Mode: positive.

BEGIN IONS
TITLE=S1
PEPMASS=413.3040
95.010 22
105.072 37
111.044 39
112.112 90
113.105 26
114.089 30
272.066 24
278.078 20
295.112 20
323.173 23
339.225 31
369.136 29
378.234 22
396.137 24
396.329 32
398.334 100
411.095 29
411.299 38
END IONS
Fragments with one fitting formula: 113.105 C6H13N2+, 112.112 C7H14N+. Formula: undetermined. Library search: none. Elutes at 14.1 min.

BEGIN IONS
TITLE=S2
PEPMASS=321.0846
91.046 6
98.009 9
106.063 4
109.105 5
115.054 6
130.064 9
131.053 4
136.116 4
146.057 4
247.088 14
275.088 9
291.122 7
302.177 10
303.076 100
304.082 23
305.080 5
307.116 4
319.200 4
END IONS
Ranked ion formulas (unconfirmed): C16H12F3N2O2+ (61% of fragment height); C18H13N2O4+ (56% of fragment height); C16H14N2NaO4+ (61% of fragment height). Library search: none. Elutes at 14.1 min.

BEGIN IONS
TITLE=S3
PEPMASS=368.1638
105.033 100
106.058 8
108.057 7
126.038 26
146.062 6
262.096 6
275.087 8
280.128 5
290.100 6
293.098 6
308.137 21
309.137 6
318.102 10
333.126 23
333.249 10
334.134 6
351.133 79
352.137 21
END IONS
Neutral losses: NH3 to 351.133, H2O + NH3 to 333.126. Formula: undetermined. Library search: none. Elutes at 14.2 min.

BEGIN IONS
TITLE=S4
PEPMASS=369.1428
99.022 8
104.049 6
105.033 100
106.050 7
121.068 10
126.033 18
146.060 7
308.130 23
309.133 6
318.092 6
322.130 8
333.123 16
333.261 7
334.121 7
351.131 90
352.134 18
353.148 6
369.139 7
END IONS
Neutral losses: H2O to 351.131. Ranked ion formulas (unconfirmed): C18H20F3N2O3+ (93% of fragment height); C18H22N2NaO5+ (82% of fragment height). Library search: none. Elutes at 14.2 min.

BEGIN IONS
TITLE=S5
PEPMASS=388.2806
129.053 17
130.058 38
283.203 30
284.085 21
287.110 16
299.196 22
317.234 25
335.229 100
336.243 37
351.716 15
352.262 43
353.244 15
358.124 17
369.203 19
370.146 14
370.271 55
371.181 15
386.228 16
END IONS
Best ion formula, uncertain: C24H38NO3+. A better scan would help confirm this. Much of the strong signal is not assigned to this ion. Elutes at 14.3 min.

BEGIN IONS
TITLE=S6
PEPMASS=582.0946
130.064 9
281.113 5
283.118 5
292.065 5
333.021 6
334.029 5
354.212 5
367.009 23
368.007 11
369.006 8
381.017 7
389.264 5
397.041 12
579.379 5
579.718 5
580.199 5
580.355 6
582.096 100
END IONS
Ranked ion formulas (unconfirmed): C27H20NO14+ (61% of fragment height). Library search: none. Elutes at 14.6 min.

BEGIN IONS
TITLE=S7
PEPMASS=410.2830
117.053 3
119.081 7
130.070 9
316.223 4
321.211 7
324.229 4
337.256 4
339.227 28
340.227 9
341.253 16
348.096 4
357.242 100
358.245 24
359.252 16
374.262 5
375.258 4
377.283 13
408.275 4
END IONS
Ranked ion formulas (unconfirmed): C22H40N3O2S+ (79% of fragment height). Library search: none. Elutes at 14.8 min.

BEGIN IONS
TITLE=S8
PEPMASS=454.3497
107.080 3
130.067 8
255.151 9
280.149 6
283.175 6
288.116 10
365.286 10 C26H37O+
383.296 14 C26H39O2+
384.293 5
385.301 8
398.172 3
401.305 100 C26H41O3+
402.303 30
403.309 7
419.307 5
421.307 15
452.312 4
454.344 8
END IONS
Best ion formula, uncertain: C26H48NO5+. Elutes at 15.5 min.
Structure candidates for C26H44O5 [M+NH4]+, most likely first: CCC1C(O)C2C3CCC(C(C)CCC(=O)O)C3(C)CC(O)C2C2(C)CCC(O)CC12, p=0.29 | Dihomocholic acid, CC(CCCCC(=O)O)C1CCC2C3C(O)CC4CC(O)CCC4(C)C3CC(O)C12C, p=0.10 | CC(CCC(=O)O)C1CCC2C3C(O)C(CCO)C4CC(O)CCC4(C)C3CCC12C, p=0.03 | CCOC(=O)CCC(C)C1CCC2C3C(O)C(O)C4CC(O)CCC4(C)C3CCC12C, p=0.03 | something else, p=0.55

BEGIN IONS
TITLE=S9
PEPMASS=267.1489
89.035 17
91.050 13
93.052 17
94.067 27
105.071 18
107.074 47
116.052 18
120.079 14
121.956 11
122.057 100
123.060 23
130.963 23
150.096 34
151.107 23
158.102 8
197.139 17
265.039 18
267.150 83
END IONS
Ranked ion formulas (unconfirmed): C9H23N4O3S+ (68% of fragment height). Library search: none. Elutes at 15.8 min.

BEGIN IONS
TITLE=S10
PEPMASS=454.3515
105.068 6 C8H9+
107.078 4
121.098 4
130.066 3
365.287 9
366.288 5
383.299 13
384.296 5
385.311 13
386.307 4 C25H40NO2+
401.302 100 C26H41O3+
402.304 21
403.310 11
454.347 8 C26H48NO5+ (precursor)
END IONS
Best ion formula, uncertain: C26H48NO5+. Elutes at 15.9 min.
Structure candidates for C26H44O5 [M+NH4]+, most likely first: CCC1C(O)C2C3CCC(C(C)CCC(=O)O)C3(C)CC(O)C2C2(C)CCC(O)CC12, p=0.06 | CCOC(=O)CCC(C)C1CCC2C3C(O)C(O)C4CC(O)CCC4(C)C3CCC12C, p=0.06 | CCC1C(O)C2C(CC(O)C3(C)C(C(C)CCC(=O)O)CCC23)C2(C)CCC(O)CC12, p=0.03 | something else, p=0.85

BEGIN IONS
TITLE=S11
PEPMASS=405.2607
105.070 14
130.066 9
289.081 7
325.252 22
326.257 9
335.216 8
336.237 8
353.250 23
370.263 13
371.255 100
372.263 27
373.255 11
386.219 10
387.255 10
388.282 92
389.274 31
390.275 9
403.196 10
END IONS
Formula: undetermined. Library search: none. Elutes at 16.4 min.

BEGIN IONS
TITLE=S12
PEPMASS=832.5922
337.253 6
353.249 13
354.251 8 C16H36NO7+
355.265 100 C24H35O2+
356.267 26
371.259 49
372.262 32
373.274 46 C24H37O3+
374.275 11
424.307 71 C24H42NO5+
425.310 49 C21H45O8+
426.321 86 C24H44NO5+
427.324 22
429.264 8
799.573 6
816.570 5
817.582 48
818.588 22
END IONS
Best ion formula, uncertain: C48H82NO10+. Elutes at 16.5 min.

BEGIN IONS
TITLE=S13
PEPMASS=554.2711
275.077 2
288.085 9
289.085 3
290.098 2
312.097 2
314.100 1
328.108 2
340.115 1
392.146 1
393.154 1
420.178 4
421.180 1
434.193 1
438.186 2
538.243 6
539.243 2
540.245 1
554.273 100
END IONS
Ranked ion formulas (unconfirmed): C26H40N3O10+ (96% of fragment height); C29H41NNaO8+ (96% of fragment height). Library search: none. Elutes at 16.7 min.

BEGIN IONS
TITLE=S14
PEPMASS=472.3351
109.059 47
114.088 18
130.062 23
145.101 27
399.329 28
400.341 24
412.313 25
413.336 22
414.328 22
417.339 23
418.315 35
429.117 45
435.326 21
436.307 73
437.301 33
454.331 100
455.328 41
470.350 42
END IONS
Neutral losses: C2H4O2 to 412.313. Formula: undetermined. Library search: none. Elutes at 16.9 min.

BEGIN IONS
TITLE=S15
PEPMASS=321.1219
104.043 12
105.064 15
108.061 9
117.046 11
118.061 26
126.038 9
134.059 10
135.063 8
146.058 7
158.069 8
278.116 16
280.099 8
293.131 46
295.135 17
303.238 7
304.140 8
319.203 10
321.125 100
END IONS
Neutral losses: HNCO to 278.116. Fragments with one fitting formula: 105.064 C3H9N2O2+. Formula: undetermined. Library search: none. Elutes at 17.1 min.

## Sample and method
Sample origin: Bacteria (unidentified marine isolate)
Mass spectrometer: micrOTOF-Q II
Preparation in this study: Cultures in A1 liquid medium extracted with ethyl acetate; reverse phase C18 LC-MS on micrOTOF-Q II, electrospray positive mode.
Sample metadata: insecticidal activity class: C; medium: A1 liquid medium; extract: ethyl acetate; material: bacterial culture extract; method: C18 reverse phase, ESI positive, micrOTOF-Q II
Title: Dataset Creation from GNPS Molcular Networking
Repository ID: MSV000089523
